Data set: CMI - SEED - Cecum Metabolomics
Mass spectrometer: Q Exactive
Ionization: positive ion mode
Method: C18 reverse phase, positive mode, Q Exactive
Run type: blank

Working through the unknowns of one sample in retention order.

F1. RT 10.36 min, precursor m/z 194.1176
58.0656 202 [C3H8N+] / 70.9421 35 / 71.9521 57 / 107.0492 33 [C7H7O+] / 111.9684 254 / 112.9663 59 / 129.9789 105 / 130.9663 58 / 135.0440 646 [C8H7O2+] / 148.9771 123 / 194.1174 1000 [precursor]
Interpretation: Ion C11H16NO2+, likely [M]+ of C11H16NO2; structure open.
Candidates for C11H16NO2 [M]+, with the chance of each: 0.33 (4-carboxyphenyl)methyl-trimethylazanium, C[N+](C)(C)Cc1ccc(C(=O)O)cc1 | 0.67 other

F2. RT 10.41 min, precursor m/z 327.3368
95.0159 179 / 310.3101 1000 [C20H40NO+] / 310.3460 36 / 311.3120 147 / 327.3365 60 [precursor]
Interpretation: Ion C20H43N2O+, likely [M+H]+ of C20H42N2O; structure open. This scan alone may not settle the call.
Candidates for C20H42N2O [M+H]+, with the chance of each: 0.30 N-(2-aminoethyl)octadecanamide, CCCCCCCCCCCCCCCCCC(=O)NCCN | 0.15 N-(12-aminododecyl)octanamide, CCCCCCCC(=O)NCCCCCCCCCCCCN | 0.05 4-amino-N-hexadecylbutanamide, CCCCCCCCCCCCCCCCNC(=O)CCCN | 0.04 palmitoylputrescine, CCCCCCCCCCCCCCCC(=O)NCCCCN | 0.46 other

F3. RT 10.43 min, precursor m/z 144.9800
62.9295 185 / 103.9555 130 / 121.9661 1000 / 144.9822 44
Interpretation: Likely inorganic or metal-containing ion. This scan alone may not settle the call.

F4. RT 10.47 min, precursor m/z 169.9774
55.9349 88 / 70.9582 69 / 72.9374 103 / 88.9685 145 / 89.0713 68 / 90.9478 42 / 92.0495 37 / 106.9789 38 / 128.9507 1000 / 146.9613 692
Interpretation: Likely inorganic or metal-containing ion.

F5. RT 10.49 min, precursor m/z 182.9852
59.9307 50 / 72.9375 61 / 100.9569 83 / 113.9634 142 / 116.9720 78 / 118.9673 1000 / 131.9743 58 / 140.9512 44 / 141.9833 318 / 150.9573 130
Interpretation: Likely inorganic or metal-containing ion.

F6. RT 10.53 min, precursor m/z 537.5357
281.2945 287 [C18H37N2+] / 282.2786 1000 [C18H36NO+] / 283.2815 117 / 299.3046 223 [C18H39N2O+]
Interpretation: [M+H]+ of C34H68N2O2; a weak lead is N-[2-(hexadecanoylamino)ethyl]hexadecanamide, CCCCCCCCCCCCCCCC(=O)NCCNC(=O)CCCCCCCCCCCCCCC or something close to it. Class: Fatty Acyls.
Candidates for C34H68N2O2 [M+H]+, with the chance of each: 0.40 N-[2-(hexadecanoylamino)ethyl]hexadecanamide, CCCCCCCCCCCCCCCC(=O)NCCNC(=O)CCCCCCCCCCCCCCC | 0.60 other

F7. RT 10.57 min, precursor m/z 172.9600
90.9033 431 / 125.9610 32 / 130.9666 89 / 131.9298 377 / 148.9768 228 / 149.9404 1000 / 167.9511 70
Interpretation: Likely inorganic or metal-containing ion.

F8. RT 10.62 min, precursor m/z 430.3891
64.9903 38 / 206.8591 44 / 222.0856 49 / 262.2535 44 / 311.2937 1000 [C20H39O2+] / 312.2975 177 / 430.3863 189 [precursor]
Interpretation: Tentative composition C25H52NO4+.

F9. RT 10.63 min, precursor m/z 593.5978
309.3262 330 [C20H41N2+] / 310.3094 1000 [C20H40NO+] / 311.3142 144 / 327.3371 237 [C20H43N2O+] / 593.6030 35 [precursor]
Interpretation: [M+H]+ of C38H76N2O2; a weak lead is CCCCCCCCCCCCCCCCCC(=O)NCCNC(=O)CCCCCCCCCCCCCCCCC or something close to it. Class: Fatty Acyls.
Candidates for C38H76N2O2 [M+H]+, with the chance of each: 0.44 CCCCCCCCCCCCCCCCCC(=O)NCCNC(=O)CCCCCCCCCCCCCCCCC | 0.56 other

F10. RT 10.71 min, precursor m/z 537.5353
281.2949 314 [C18H37N2+] / 282.2786 1000 [C18H36NO+] / 283.2819 102 / 299.3052 252 [C18H39N2O+] / 300.3082 32 / 537.5361 38 [precursor]
Interpretation: [M+H]+ of C34H68N2O2; a weak lead is N-[2-(hexadecanoylamino)ethyl]hexadecanamide, CCCCCCCCCCCCCCCC(=O)NCCNC(=O)CCCCCCCCCCCCCCC or something close to it. Class: Fatty Acyls.
Candidates for C34H68N2O2 [M+H]+, with the chance of each: 0.40 N-[2-(hexadecanoylamino)ethyl]hexadecanamide, CCCCCCCCCCCCCCCC(=O)NCCNC(=O)CCCCCCCCCCCCCCC | 0.60 other

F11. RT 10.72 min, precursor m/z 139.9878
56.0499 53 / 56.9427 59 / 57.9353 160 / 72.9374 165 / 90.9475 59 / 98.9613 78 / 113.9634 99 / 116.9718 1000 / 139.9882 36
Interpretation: Likely inorganic or metal-containing ion.

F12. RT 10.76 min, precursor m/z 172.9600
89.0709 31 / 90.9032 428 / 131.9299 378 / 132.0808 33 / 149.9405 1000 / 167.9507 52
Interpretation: Likely inorganic or metal-containing ion.

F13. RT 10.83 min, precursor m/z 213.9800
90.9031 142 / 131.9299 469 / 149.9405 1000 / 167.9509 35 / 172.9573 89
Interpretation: Likely inorganic or metal-containing ion.

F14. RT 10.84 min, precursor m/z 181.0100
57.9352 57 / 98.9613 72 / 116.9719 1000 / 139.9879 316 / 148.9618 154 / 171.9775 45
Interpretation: Likely inorganic or metal-containing ion.

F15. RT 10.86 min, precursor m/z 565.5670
209.8152 37 / 281.2953 382 [C18H37N2+] / 282.2787 1000 [C18H36NO+] / 283.2819 135 / 299.3062 194 [C18H39N2O+] / 309.3273 314 [C20H41N2+] / 310.3093 989 [C20H40NO+] / 311.3134 58 / 327.3376 223 [C20H43N2O+]
Interpretation: [M+H]+ of C36H72N2O2; a weak lead is N-[2-(hexadecanoylamino)ethyl]octadecanamide, CCCCCCCCCCCCCCCCCC(=O)NCCNC(=O)CCCCCCCCCCCCCCC or something close to it. Class: Fatty Acyls.
Candidates for C36H72N2O2 [M+H]+, with the chance of each: 0.43 N-[2-(hexadecanoylamino)ethyl]octadecanamide, CCCCCCCCCCCCCCCCCC(=O)NCCNC(=O)CCCCCCCCCCCCCCC | 0.57 other

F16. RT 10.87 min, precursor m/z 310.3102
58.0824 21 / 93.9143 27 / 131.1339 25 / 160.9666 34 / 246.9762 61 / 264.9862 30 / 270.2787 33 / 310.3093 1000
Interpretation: The ion is C20H40NO+. May be an in-source fragment.

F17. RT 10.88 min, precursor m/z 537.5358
281.2949 333 [C18H37N2+] / 282.2787 1000 [C18H36NO+] / 283.2822 104 / 299.3055 264 [C18H39N2O+] / 537.5389 32 [precursor]
Interpretation: [M+H]+ of C34H68N2O2; a weak lead is N-[2-(hexadecanoylamino)ethyl]hexadecanamide, CCCCCCCCCCCCCCCC(=O)NCCNC(=O)CCCCCCCCCCCCCCC or something close to it. Class: Fatty Acyls.
Candidates for C34H68N2O2 [M+H]+, with the chance of each: 0.40 N-[2-(hexadecanoylamino)ethyl]hexadecanamide, CCCCCCCCCCCCCCCC(=O)NCCNC(=O)CCCCCCCCCCCCCCC | 0.60 other

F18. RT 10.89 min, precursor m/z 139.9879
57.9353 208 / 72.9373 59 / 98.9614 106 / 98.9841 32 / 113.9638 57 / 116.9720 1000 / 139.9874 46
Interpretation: Likely inorganic or metal-containing ion.

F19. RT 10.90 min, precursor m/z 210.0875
92.0501 43 [C6H6N+] / 112.1506 43 / 128.9507 376 / 146.9616 246 / 150.0662 75 [C7H8N3O+] / 168.0767 1000 [C7H10N3O2+] / 190.9618 40 / 206.0869 41
Interpretation: Ion C9H12N3O3+, likely [M+H]+ of C9H11N3O3; structure open.

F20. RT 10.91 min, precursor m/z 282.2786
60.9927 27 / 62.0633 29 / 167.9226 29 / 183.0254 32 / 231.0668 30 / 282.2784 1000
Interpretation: Tentative composition C18H36NO+. May be an in-source fragment.

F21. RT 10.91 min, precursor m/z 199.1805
71.0287 34 / 74.0967 1000 [C4H12N+] / 100.0761 259 [C5H10NO+] / 115.9646 50 / 117.9598 67 / 158.1548 68 [C9H20NO+] / 199.1815 256 [precursor]
Interpretation: Ion C11H23N2O+, likely [M+H]+ of C11H22N2O; structure open.
Candidates for C11H22N2O [M+H]+, with the chance of each: 0.19 3-cyclohexyl-1,1-diethylurea, CCN(CC)C(=O)NC1CCCCC1 | 0.81 other

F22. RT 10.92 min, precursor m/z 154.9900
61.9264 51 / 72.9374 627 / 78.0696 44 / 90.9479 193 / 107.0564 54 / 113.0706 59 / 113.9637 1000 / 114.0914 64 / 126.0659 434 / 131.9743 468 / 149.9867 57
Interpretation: Likely inorganic or metal-containing ion.

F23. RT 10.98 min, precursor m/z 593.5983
309.3260 350 [C20H41N2+] / 310.3095 1000 [C20H40NO+] / 311.3129 132 / 327.3368 255 [C20H43N2O+] / 593.5989 32 [precursor]
Interpretation: [M+H]+ of C38H76N2O2; a weak lead is CCCCCCCCCCCCCCCCCC(=O)NCCNC(=O)CCCCCCCCCCCCCCCCC or something close to it. Class: Fatty Acyls.
Candidates for C38H76N2O2 [M+H]+, with the chance of each: 0.44 CCCCCCCCCCCCCCCCCC(=O)NCCNC(=O)CCCCCCCCCCCCCCCCC | 0.56 other

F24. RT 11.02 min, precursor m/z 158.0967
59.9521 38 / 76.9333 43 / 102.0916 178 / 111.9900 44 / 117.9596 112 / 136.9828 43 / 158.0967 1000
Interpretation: Likely inorganic or metal-containing ion. This scan alone may not settle the call.

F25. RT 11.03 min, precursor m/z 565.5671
281.2958 305 [C18H37N2+] / 282.2787 1000 [C18H36NO+] / 283.2824 103 / 299.3061 219 [C18H39N2O+] / 309.3259 269 [C20H41N2+] / 310.3094 969 [C20H40NO+] / 311.3131 93 / 327.3382 174 [C20H43N2O+] / 565.5677 71 [precursor]
Interpretation: [M+H]+ of C36H72N2O2; a weak lead is N-[2-(hexadecanoylamino)ethyl]octadecanamide, CCCCCCCCCCCCCCCCCC(=O)NCCNC(=O)CCCCCCCCCCCCCCC or something close to it. Class: Fatty Acyls.
Candidates for C36H72N2O2 [M+H]+, with the chance of each: 0.43 N-[2-(hexadecanoylamino)ethyl]octadecanamide, CCCCCCCCCCCCCCCCCC(=O)NCCNC(=O)CCCCCCCCCCCCCCC | 0.57 other
